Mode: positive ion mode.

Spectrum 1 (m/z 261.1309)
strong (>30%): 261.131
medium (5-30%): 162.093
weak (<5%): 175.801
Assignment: Ion formula probably C10H22NaO6+. This ion alone may not settle the call. RT = 9.0 min

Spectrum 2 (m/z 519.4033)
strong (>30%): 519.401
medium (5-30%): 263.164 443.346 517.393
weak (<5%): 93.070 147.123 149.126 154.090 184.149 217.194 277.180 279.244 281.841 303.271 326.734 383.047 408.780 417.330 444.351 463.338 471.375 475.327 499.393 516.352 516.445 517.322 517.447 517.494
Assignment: Ion formula C30H56NaO5+; adduct and structure open. This scan alone may not settle the call. RT = 9.0 min

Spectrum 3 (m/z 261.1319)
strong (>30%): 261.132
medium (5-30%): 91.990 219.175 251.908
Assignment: Ion formula C10H22NaO6+; adduct and structure open. This ion alone may not settle the call. RT = 9.2 min

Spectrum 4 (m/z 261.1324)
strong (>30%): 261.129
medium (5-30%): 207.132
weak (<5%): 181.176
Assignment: Ion formula C10H22NaO6+; adduct and structure open. This ion alone may not settle the call. RT = 9.2 min

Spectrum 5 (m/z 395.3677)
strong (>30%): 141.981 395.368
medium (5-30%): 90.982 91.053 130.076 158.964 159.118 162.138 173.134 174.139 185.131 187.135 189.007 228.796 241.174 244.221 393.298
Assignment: Ion formula probably C29H47+. This spectrum alone may not be enough to confirm it. RT = 9.3 min

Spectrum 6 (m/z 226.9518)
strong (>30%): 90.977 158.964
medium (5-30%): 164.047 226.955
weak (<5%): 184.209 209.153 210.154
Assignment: Probably not a sample metabolite as such: salt cluster ion, C3H3O6Na4+. This scan alone may not settle the call. (p = 0.95). RT = 9.6 min

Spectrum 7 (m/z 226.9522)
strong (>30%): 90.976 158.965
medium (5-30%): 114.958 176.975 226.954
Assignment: Probably not a sample metabolite as such: salt cluster ion, C3HO4F3Na3+. This scan alone may not settle the call. (p = 0.95). RT = 9.7 min

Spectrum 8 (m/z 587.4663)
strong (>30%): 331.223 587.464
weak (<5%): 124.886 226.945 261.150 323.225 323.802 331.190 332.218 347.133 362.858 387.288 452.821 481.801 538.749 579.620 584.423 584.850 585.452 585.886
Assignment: Ranked ion formulas (unconfirmed): C37H63O5+, score 0.18. RT = 9.8 min

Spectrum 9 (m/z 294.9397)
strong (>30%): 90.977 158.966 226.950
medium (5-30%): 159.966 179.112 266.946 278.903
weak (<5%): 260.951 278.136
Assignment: Probably not a sample metabolite as such: salt cluster ion, C4O4F6Na3+. (p = 0.97). RT = 9.9 min

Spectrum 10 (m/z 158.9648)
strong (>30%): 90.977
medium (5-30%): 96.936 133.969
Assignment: Probably not a sample metabolite as such: salt cluster ion, C2H2O4Na3+. This scan alone may not settle the call. (p = 0.95). RT = 9.9 min

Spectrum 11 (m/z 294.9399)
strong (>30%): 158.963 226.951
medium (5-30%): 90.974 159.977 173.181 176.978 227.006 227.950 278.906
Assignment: Probably not a sample metabolite as such: salt cluster ion, C4O4F6Na3+. (p = 0.97). RT = 9.9 min

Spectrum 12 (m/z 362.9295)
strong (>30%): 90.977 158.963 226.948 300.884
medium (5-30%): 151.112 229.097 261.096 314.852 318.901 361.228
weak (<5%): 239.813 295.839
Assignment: Reads as inorganic or metal-containing ion. (p = 0.80). RT = 9.9 min

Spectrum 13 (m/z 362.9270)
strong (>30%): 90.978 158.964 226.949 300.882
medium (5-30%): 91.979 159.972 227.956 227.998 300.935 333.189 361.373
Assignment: Reads as inorganic or metal-containing ion. (p = 0.80). RT = 9.9 min

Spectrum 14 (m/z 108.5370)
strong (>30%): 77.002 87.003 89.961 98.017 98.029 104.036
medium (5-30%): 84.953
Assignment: Reads as inorganic or metal-containing ion. This scan alone may not settle the call. (p = 0.77). RT = 10.0 min

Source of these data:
Mass spectrometer: maXis
Study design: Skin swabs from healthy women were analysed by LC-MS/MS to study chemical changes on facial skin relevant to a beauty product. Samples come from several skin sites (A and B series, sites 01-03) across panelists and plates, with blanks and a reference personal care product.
Run type: blank
Method: C18 reverse phase, ESI positive, maXis
Study: Shiseido skin samples
